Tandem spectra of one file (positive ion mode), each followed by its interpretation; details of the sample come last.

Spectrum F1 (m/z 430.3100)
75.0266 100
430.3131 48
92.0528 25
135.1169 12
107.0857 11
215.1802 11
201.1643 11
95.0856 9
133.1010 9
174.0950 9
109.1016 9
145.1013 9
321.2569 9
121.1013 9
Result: Fragments with one fitting formula: 145.1013 C11H13+, 135.1169 C10H15+, 133.1010 C10H13+, 121.1013 C9H13+, 109.1016 C8H13+, 107.0857 C8H11+, 95.0856 C7H11+. Observed at 5.6 min.

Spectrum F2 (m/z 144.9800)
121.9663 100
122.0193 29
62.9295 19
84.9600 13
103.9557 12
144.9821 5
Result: Likely inorganic or metal-containing ion. Observed at 5.6 min.

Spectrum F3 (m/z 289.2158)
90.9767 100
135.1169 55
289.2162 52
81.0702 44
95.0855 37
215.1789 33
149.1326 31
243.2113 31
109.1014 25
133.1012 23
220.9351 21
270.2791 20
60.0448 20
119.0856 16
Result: Ion formula probably C19H29O2+. Observed at 5.7 min.
Assigned peaks: 81.0702 C6H9+; 95.0855 C7H11+; 109.1014 C8H13+; 119.0856 C9H11+; 133.1012 C10H13+; 135.1169 C10H15+; 149.1326 C11H17+; 215.1789 C16H23+ (loss of C3H6O2); 243.2113 C18H27+ (loss of CH2O2); 289.2162 precursor

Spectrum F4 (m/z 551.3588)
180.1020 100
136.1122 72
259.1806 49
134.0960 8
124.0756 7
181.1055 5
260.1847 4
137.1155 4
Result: Fragments with one fitting formula: 136.1122 C9H14N+, 134.0960 C9H12N+, 124.0756 C7H10NO+. Tentative formulas, best first: C32H47N4O4+ (score 0.14, explains 95%). Observed at 5.7 min.

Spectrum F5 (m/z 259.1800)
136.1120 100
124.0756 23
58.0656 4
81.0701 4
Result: C16H23N2O+; most likely C16H22N2O as [M+H]+. No structure assigned. A better scan would help confirm this. Observed at 5.7 min.
Assigned peaks: 58.0656 C3H8N+; 81.0701 C6H9+; 124.0756 C7H10NO+; 136.1120 C9H14N+

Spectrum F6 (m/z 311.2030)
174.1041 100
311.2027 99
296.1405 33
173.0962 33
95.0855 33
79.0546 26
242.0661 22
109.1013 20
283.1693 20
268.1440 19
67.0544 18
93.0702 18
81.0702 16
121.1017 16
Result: Fragments with one fitting formula: 121.1017 C9H13+, 109.1013 C8H13+, 95.0855 C7H11+, 93.0702 C7H9+, 81.0702 C6H9+, 79.0546 C6H7+, 67.0544 C5H7+. Observed at 5.7 min.

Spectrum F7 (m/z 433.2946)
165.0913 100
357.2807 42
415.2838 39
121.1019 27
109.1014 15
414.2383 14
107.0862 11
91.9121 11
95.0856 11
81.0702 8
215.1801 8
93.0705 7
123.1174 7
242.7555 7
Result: Ion formula probably C26H41O5+. Observed at 5.7 min.
Assigned peaks: 81.0702 C6H9+; 93.0705 C7H9+; 95.0856 C7H11+; 107.0862 C8H11+; 109.1014 C8H13+; 121.1019 C9H13+; 123.1174 C9H15+; 165.0913 C10H13O2+; 215.1801 C16H23+; 415.2838 C26H39O4+ (loss of H2O)

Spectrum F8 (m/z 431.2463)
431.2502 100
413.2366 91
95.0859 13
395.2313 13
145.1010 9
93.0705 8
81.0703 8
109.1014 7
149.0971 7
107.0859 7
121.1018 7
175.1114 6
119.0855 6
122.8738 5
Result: Losses from the precursor: H2O to 413.2366. Fragments with one fitting formula: 145.1010 C11H13+, 121.1018 C9H13+, 119.0855 C9H11+, 109.1014 C8H13+, 107.0859 C8H11+, 95.0859 C7H11+, 93.0705 C7H9+, 81.0703 C6H9+. Tentative formulas, best first: C25H36ClN2O2+ (score 0.32, explains 87%). Observed at 5.7 min.

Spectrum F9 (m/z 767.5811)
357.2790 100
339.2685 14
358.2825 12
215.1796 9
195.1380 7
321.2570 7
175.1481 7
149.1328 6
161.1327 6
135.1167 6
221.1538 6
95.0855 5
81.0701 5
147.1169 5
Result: [M+H]+ of C48H78O7; a weak lead is CC(CCC(=O)OC1CCC2(C)C(CCC3C2CC(O)C2(C)C(C(C)CCC(=O)O)CCC32)C1)C1CCC2C3CCC4CC(O)CCC4(C)C3CC(O)C12C or something close to it. Likely class: Steroids and steroid derivatives. Observed at 5.8 min.
Assigned peaks: 81.0701 C6H9+; 95.0855 C7H11+; 135.1167 C10H15+; 147.1169 C11H15+; 149.1328 C11H17+; 161.1327 C12H17+; 175.1481 C13H19+; 195.1380 C12H19O2+; 215.1796 C16H23+; 221.1538 C14H21O2+; 321.2570 C24H33+; 339.2685 C24H35O+; 357.2790 C24H37O2+

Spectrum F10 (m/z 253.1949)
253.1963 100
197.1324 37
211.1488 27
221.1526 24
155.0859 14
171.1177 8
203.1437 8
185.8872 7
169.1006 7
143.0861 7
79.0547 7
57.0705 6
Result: Ion formula probably C19H25+. Observed at 5.8 min.
Assigned peaks: 57.0705 C4H9+; 79.0547 C6H7+; 143.0861 C11H11+; 155.0859 C12H11+ (loss of C7H14); 169.1006 C13H13+ (loss of C6H12); 171.1177 C13H15+ (loss of C6H10); 197.1324 C15H17+ (loss of C4H8); 211.1488 C16H19+ (loss of C3H6); 253.1963 precursor

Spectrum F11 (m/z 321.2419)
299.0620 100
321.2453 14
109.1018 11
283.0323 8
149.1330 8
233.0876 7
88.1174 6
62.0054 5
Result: Likely siloxane background ion. Observed at 5.9 min.

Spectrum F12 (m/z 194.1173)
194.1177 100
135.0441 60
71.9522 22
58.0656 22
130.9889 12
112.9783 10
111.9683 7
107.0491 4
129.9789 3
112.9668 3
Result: C11H16NO2+; most likely C11H16NO2 as [M]+. No structure assigned. Observed at 5.9 min.
Assigned peaks: 58.0656 C3H8N+; 107.0491 C7H7O+ (loss of C4H9NO); 135.0441 C8H7O2+ (loss of C3H9N); 194.1177 precursor
Chance of each structure for C11H16NO2 [M]+: (4-carboxyphenyl)methyl-trimethylazanium, C[N+](C)(C)Cc1ccc(C(=O)O)cc1, p=0.48; (3-carboxyphenyl)methyl-trimethylazanium, C[N+](C)(C)Cc1cccc(C(=O)O)c1, p=0.03; something else, p=0.49

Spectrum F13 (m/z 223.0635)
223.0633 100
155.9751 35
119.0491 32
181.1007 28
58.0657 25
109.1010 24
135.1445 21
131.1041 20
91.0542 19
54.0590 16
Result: Likely inorganic or metal-containing ion. A better scan would help confirm this. Observed at 5.9 min.

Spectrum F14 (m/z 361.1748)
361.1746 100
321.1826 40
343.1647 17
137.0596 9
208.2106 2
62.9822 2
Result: Losses from the precursor: H2O to 343.1647. Tentative formulas, best first: C15H31NaO6P+ (score 0.10, explains 77%). Observed at 5.9 min.

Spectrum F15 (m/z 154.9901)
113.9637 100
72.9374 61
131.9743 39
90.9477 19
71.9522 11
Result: Likely inorganic or metal-containing ion. Observed at 6.0 min.

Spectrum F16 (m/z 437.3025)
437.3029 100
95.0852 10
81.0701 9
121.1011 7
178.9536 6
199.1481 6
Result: Ion formula probably C27H42NaO3+. A better scan would help confirm this. Observed at 6.0 min.
Assigned peaks: 81.0701 C6H9+; 95.0852 C7H11+; 121.1011 C9H13+; 199.1481 C15H19+; 437.3029 precursor
Chance of each structure for C27H42O3 [M+Na]+: delta7-Dafachronic acid, CC(CCCC(C)C1CCC2C3=CCC4CC(=O)CCC4(C)C3CCC21C)C(=O)O, p=0.04; Delta4-dafachronate, CC(CCCC(C)C1CCC2C3CCC4=CC(=O)CCC4(C)C3CCC12C)C(=O)O, p=0.04; 20S-Hydroxycholest-4-en-3,16-dione, CC(C)CCCC(C)(O)C1C(=O)CC2C3CCC4=CC(=O)CCC4(C)C3CCC21C, p=0.03; something else, p=0.89

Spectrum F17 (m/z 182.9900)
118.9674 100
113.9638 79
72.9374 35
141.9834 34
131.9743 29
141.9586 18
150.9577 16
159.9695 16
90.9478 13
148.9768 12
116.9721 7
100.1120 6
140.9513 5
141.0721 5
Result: Likely inorganic or metal-containing ion. Observed at 6.0 min.

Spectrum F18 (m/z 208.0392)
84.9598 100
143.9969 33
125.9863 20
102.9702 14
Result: Reads as calcium adduct ion (CaC7H10N3O2+). Observed at 6.0 min.

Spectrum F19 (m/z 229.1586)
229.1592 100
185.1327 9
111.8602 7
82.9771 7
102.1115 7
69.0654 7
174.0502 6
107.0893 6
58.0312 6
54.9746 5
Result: Composition C16H21O+; not identified further. A better scan would help confirm this. Observed at 6.0 min.

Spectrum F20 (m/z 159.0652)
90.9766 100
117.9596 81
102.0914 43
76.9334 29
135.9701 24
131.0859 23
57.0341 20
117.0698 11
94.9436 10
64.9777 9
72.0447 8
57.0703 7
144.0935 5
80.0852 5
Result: Ion formula probably C7H11O4+. Much of the strong signal is not assigned to this ion. Observed at 6.0 min.

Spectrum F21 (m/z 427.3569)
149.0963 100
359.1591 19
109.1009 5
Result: C29H47O2+; most likely C29H46O2 as [M+H]+. No structure assigned. Likely class: Prenol lipids. A better scan would help confirm this. Observed at 6.0 min.
Assigned peaks: 109.1009 C8H13+; 149.0963 C10H13O+
Chance of each structure for C29H46O2 [M+H]+: CC(C)=CCCC(C)=CCCC(C)CCCC1(C)CCc2c(C)c(O)c(C)c(C)c2O1, p=0.12; CC(=CCCC1(C)CCc2c(C)cc(C)c(C)c2O1)CCC=C(C)CCCC(C)CO (in silico), p=0.08; something else, p=0.80

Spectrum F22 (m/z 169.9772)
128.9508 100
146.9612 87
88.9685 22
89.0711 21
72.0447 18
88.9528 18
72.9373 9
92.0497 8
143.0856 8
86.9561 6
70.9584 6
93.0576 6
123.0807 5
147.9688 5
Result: Likely inorganic or metal-containing ion. Observed at 6.1 min.

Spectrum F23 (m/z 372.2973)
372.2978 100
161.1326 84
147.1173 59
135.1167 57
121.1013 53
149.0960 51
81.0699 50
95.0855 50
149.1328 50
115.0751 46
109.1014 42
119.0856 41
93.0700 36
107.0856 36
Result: Ion formula probably C25H39O2+. What was isolated is the M+1 isotope of that ion. Observed at 6.1 min.

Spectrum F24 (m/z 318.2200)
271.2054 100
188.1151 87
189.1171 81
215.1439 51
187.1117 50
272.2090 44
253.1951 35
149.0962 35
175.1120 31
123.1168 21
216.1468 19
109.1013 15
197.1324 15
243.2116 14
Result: Fragments with one fitting formula: 123.1168 C9H15+, 109.1013 C8H13+. Observed at 6.1 min.

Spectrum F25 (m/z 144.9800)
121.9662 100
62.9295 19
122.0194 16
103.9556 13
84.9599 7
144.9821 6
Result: Likely inorganic or metal-containing ion. Observed at 6.1 min.

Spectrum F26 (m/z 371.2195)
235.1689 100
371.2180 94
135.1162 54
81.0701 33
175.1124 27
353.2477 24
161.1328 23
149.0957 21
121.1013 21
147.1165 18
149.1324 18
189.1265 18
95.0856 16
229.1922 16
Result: Ion formula probably C21H32NaO4+. A better scan would help confirm this. Observed at 6.2 min.
Assigned peaks: 81.0701 C6H9+; 95.0856 C7H11+; 121.1013 C9H13+; 135.1162 C10H15+; 147.1165 C11H15+; 149.0957 C10H13O+; 149.1324 C11H17+; 161.1328 C12H17+; 175.1124 C12H15O+; 235.1689 C15H23O2+; 371.2180 precursor

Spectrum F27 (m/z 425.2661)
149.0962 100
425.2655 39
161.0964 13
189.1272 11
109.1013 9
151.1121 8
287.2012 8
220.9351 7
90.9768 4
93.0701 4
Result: Ion formula probably C25H38NaO4+. Another ion of the same compound would help confirm this. Observed at 6.2 min.
Assigned peaks: 93.0701 C7H9+; 109.1013 C8H13+; 149.0962 C10H13O+; 151.1121 C10H15O+; 161.0964 C11H13O+; 189.1272 C13H17O+; 287.2012 C19H27O2+; 425.2655 precursor

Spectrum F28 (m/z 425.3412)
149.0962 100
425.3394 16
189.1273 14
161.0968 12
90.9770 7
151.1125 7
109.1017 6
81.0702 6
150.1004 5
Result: [M+H]+ of C29H44O2; a weak lead is alpha-Tocotrienol, CC(C)=CCCC(C)=CCCC(C)=CCCC1(C)CCc2c(C)c(O)c(C)c(C)c2O1 or something close to it. Likely class: Prenol lipids. Observed at 6.2 min.
Assigned peaks: 81.0702 C6H9+; 109.1017 C8H13+; 149.0962 C10H13O+; 151.1125 C10H15O+; 161.0968 C11H13O+; 189.1273 C13H17O+; 425.3394 precursor
Chance of each structure for C29H44O2 [M+H]+: alpha-Tocotrienol, CC(C)=CCCC(C)=CCCC(C)=CCCC1(C)CCc2c(C)c(O)c(C)c(C)c2O1, p=0.31; CC(=CCCC(C)=CCCC(C)=CCCC1(C)CCc2c(C)cc(C)c(C)c2O1)CO (in silico), p=0.06; CC(C)C1=C2C3CCC4C(C)(CCC5C(C)(C)CCCC54C)C3CCC2(C=O)CC1=O, p=0.03; something else, p=0.60

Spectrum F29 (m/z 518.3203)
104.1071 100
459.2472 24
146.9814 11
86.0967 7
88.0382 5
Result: Likely the lipid LPC 16:0 (C24H50NO7P, [M+Na]+). Observed at 6.2 min.
Assigned peaks: 86.0967 C5H12N+; 104.1071 C5H14NO+; 146.9814 C2H5NaO4P+; 459.2472 C21H41NaO7P+ (loss of C3H9N)

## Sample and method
Sample origin: Rattus norvegicus
Instrument: Q Exactive
Study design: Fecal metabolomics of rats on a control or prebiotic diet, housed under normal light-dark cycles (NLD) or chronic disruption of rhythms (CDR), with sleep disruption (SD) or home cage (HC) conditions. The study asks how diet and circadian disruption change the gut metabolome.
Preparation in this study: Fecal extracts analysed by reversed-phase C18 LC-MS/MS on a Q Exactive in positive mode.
Run details: treatment: prebiotic diet; material: feces; setting: chronic disruption of rhythms
Study: ONR Primary - Rat - fecal
Accession: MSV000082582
